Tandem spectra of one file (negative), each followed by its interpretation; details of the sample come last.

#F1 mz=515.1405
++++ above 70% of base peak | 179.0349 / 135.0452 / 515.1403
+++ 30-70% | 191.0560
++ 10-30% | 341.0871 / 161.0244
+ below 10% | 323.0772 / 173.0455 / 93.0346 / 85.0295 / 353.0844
[M-H]- of C22H28O14; a weak lead is O=C(C=Cc1ccc(OC2OC(CO)C(O)C(O)C2O)c(O)c1)OC1CC(O)(C(=O)O)CC(O)C1O or something close to it. Energy setting: 27.5.
Chance of each structure for C22H28O14 [M-H]-: O=C(C=Cc1ccc(OC2OC(CO)C(O)C(O)C2O)c(O)c1)OC1CC(O)(C(=O)O)CC(O)C1O (9%); 4-O-(4-O-glucopyranosylcaffeoyl)quinic acid, O=C(C=Cc1ccc(OC2OC(CO)C(O)C(O)C2O)c(O)c1)OC1C(O)CC(O)(C(=O)O)CC1O (9%); none of these (82%)
Fragment ions: 85.0295 = C4H5O2-; 93.0346 = C6H5O-; 135.0452 = C8H7O2-; 161.0244 = C9H5O3-; 173.0455 = C7H9O5-; 179.0349 = C9H7O4-; 191.0560 = C7H11O6-; 323.0772 = C15H15O8-; 515.1403 = precursor

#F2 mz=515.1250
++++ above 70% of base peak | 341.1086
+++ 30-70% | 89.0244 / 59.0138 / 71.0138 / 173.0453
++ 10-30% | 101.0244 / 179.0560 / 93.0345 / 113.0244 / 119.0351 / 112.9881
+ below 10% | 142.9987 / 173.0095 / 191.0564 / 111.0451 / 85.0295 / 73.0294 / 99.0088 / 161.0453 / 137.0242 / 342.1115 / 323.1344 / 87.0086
Likely formula C18H28O17 ([M-H]-, ion C18H27O17-). Energy setting: 27.5.
Fragment ions: 59.0138 = C2H3O2-; 71.0138 = C3H3O2-; 73.0294 = C3H5O2-; 85.0295 = C4H5O2-; 87.0086 = C3H3O3-; 89.0244 = C3H5O3-; 93.0345 = C6H5O-; 99.0088 = C4H3O3-; 101.0244 = C4H5O3-; 111.0451 = C6H7O2-; 112.9881 = C4HO4-; 113.0244 = C5H5O3-; 119.0351 = C4H7O4-; 137.0242 = C7H5O3-; 142.9987 = C5H3O5-; 161.0453 = C6H9O5-; 173.0095 = C6H5O6-; 173.0453 = C7H9O5-; 179.0560 = C6H11O6-; 191.0564 = C7H11O6-

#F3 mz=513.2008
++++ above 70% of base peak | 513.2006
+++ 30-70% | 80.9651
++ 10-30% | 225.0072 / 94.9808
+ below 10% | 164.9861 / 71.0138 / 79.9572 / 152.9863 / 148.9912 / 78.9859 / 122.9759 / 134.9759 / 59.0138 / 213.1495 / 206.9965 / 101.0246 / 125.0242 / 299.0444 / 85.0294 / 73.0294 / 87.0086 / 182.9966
Tentatively the lipid SQDG 12:0 (C21H38O12S, [M-H]-). Energy setting: 27.5.
Fragment ions: 59.0138 = C2H3O2-; 71.0138 = C3H3O2-; 73.0294 = C3H5O2-; 78.9859 = CH3O2S-; 80.9651 = HO3S-; 85.0294 = C4H5O2-; 87.0086 = C3H3O3-; 94.9808 = CH3O3S-; 101.0246 = C4H5O3-; 122.9759 = C2H3O4S-; 125.0242 = C6H5O3-; 134.9759 = C3H3O4S-; 148.9912 = C4H5O4S-; 152.9863 = C3H5O5S-; 164.9861 = C4H5O5S-; 182.9966 = C4H7O6S-; 206.9965 = C6H7O6S-; 213.1495 = C12H21O3-; 225.0072 = C6H9O7S-; 299.0444 = C9H15O9S-; 513.2006 = precursor

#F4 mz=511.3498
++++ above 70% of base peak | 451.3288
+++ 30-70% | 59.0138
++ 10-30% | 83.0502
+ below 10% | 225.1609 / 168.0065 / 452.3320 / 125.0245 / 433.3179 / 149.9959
Tentative composition C26H47N4O6-. Likely class: Lactams. Energy setting: 27.5.
Fragment ions: 59.0138 = C2H3O2-; 83.0502 = C5H7O-; 125.0245 = C6H5O3-; 225.1609 = C12H21N2O2-; 451.3288 = C24H43N4O4-

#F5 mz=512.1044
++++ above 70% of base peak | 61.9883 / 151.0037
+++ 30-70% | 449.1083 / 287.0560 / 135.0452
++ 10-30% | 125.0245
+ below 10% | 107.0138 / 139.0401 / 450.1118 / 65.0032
By mass alone: 139.0401 C7H7O3-, 125.0245 C6H5O3-. Energy setting: 27.5.

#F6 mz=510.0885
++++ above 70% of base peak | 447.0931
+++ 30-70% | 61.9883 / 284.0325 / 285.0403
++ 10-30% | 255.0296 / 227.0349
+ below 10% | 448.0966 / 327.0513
Unknown. Energy setting: 27.5.

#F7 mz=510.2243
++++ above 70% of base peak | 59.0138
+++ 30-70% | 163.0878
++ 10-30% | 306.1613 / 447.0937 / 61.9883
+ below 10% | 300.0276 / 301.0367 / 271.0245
By mass alone: 59.0138 C2H3O2-. Candidate ion formulas, none certain: C27H32N3O7-, score 0.13. Energy setting: 27.5.

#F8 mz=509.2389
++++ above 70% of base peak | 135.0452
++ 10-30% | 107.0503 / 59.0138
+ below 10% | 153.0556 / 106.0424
Tentative composition C26H37O10-. Energy setting: 27.5.
Fragment ions: 59.0138 = C2H3O2-; 107.0503 = C7H7O-; 135.0452 = C8H7O2-; 153.0556 = C8H9O3-

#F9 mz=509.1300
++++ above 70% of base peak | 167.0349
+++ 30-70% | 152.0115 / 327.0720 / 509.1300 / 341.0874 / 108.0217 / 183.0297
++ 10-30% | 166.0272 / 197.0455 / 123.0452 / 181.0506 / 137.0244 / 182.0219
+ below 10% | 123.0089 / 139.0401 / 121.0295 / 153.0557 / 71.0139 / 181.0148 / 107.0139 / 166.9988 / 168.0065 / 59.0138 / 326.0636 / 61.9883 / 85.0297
[M-H]- of C23H26O13; a weak lead is COc1cc(C(=O)O)ccc1OC1OC(COC(=O)c2cc(OC)c(O)c(OC)c2)C(O)C(O)C1O or something close to it. Energy setting: 27.5.
Chance of each structure for C23H26O13 [M-H]-: COc1cc(C(=O)O)ccc1OC1OC(COC(=O)c2cc(OC)c(O)c(OC)c2)C(O)C(O)C1O (39%); none of these (61%)
Fragment ions: 59.0138 = C2H3O2-; 71.0139 = C3H3O2-; 85.0297 = C4H5O2-; 108.0217 = C6H4O2-•; 121.0295 = C7H5O2-; 123.0452 = C7H7O2-; 137.0244 = C7H5O3-; 139.0401 = C7H7O3-; 152.0115 = C7H4O4-•; 153.0557 = C8H9O3-; 166.0272 = C8H6O4-•; 167.0349 = C8H7O4-; 181.0148 = C8H5O5-; 181.0506 = C9H9O4-; 182.0219 = C8H6O5-•; 183.0297 = C8H7O5-; 197.0455 = C9H9O5-; 327.0720 = C14H15O9-; 509.1300 = precursor

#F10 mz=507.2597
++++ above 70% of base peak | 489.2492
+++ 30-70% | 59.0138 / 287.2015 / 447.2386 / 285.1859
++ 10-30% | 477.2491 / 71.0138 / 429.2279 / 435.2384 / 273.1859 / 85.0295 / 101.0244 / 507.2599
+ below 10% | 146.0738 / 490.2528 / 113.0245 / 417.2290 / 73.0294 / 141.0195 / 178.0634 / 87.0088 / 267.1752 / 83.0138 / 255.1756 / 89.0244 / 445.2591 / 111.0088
Tentative composition C27H39O9-. Energy setting: 27.5.
Fragment ions: 59.0138 = C2H3O2-; 71.0138 = C3H3O2-; 73.0294 = C3H5O2-; 83.0138 = C4H3O2-; 85.0295 = C4H5O2-; 87.0088 = C3H3O3-; 89.0244 = C3H5O3-; 101.0244 = C4H5O3-; 111.0088 = C5H3O3-; 113.0245 = C5H5O3-; 141.0195 = C6H5O4-; 255.1756 = C18H23O-; 267.1752 = C19H23O-; 273.1859 = C18H25O2-; 285.1859 = C19H25O2-; 287.2015 = C19H27O2-; 417.2290 = C24H33O6-; 429.2279 = C25H33O6-; 445.2591 = C26H37O6-; 447.2386 = C25H35O7-; 477.2491 = C26H37O8-; 489.2492 = C27H37O8-; 507.2599 = precursor

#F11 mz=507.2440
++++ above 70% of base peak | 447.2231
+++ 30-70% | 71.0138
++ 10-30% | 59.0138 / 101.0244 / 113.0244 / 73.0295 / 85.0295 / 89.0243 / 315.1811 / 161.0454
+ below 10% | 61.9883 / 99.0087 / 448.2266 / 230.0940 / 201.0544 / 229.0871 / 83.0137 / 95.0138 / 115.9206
Ion formula C23H39O12-; adduct and structure open. Energy setting: 27.5.
Fragment ions: 59.0138 = C2H3O2-; 71.0138 = C3H3O2-; 73.0295 = C3H5O2-; 83.0137 = C4H3O2-; 85.0295 = C4H5O2-; 89.0243 = C3H5O3-; 95.0138 = C5H3O2-; 99.0087 = C4H3O3-; 101.0244 = C4H5O3-; 113.0244 = C5H5O3-; 161.0454 = C6H9O5-; 229.0871 = C14H13O3-; 315.1811 = C16H27O6-

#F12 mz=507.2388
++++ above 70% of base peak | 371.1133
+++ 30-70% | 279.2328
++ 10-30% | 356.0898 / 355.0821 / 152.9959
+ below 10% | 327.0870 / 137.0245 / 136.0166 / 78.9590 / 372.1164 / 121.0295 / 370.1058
Tentative composition C30H35O7-. Energy setting: 27.5.
Fragment ions: 121.0295 = C7H5O2-; 137.0245 = C7H5O3-; 355.0821 = C19H15O7-; 371.1133 = C20H19O7-

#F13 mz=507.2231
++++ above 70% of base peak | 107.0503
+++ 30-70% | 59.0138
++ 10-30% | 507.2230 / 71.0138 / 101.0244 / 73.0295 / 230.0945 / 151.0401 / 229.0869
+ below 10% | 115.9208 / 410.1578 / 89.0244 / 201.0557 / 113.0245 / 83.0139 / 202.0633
By mass alone: 113.0245 C5H5O3-, 107.0503 C7H7O-, 101.0244 C4H5O3-, 89.0244 C3H5O3-, 73.0295 C3H5O2-, 71.0138 C3H3O2-, 59.0138 C2H3O2-. Energy setting: 27.5.

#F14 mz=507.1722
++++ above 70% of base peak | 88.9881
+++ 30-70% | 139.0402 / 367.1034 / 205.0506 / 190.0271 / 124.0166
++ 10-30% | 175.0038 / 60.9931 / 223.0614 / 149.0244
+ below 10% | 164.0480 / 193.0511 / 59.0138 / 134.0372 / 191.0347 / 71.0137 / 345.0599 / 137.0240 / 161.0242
Tentative composition C21H31O14-. Energy setting: 27.5.
Fragment ions: 59.0138 = C2H3O2-; 60.9931 = CHO3-; 71.0137 = C3H3O2-; 88.9881 = C2HO4-; 124.0166 = C6H4O3-•; 137.0240 = C7H5O3-; 139.0402 = C7H7O3-; 149.0244 = C8H5O3-; 161.0242 = C9H5O3-; 190.0271 = C10H6O4-•; 191.0347 = C10H7O4-; 193.0511 = C10H9O4-; 205.0506 = C11H9O4-; 223.0614 = C11H11O5-

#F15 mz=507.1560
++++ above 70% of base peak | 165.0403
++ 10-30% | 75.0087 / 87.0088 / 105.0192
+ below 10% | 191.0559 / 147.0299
By mass alone: 105.0192 C3H5O4-, 87.0088 C3H3O3-, 75.0087 C2H3O3-. Candidate ion formulas, none certain: C30H23N2O6-, score 0.42; C21H31O12S-, score 0.17. Energy setting: 27.5.

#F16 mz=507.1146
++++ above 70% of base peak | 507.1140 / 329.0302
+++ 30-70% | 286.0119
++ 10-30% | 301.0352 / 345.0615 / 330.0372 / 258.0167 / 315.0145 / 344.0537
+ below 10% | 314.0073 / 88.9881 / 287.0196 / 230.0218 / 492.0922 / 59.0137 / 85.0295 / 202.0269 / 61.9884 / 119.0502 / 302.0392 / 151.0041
[M-H]- of C23H24O13; probably Syringetin-3-O-glucoside, COc1cc(-c2oc3cc(O)cc(O)c3c(=O)c2OC2OC(CO)C(O)C(O)C2O)cc(OC)c1O or a near isomer. Energy setting: 27.5.
Fragment ions: 59.0137 = C2H3O2-; 85.0295 = C4H5O2-; 88.9881 = C2HO4-; 119.0502 = C8H7O-; 301.0352 = C15H9O7-; 329.0302 = C16H9O8-; 344.0537 = C17H12O8-•; 345.0615 = C17H13O8-; 507.1140 = precursor

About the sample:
Organism listed for the study: Zanthoxylum armatum
MS platform: Q Exactive
Data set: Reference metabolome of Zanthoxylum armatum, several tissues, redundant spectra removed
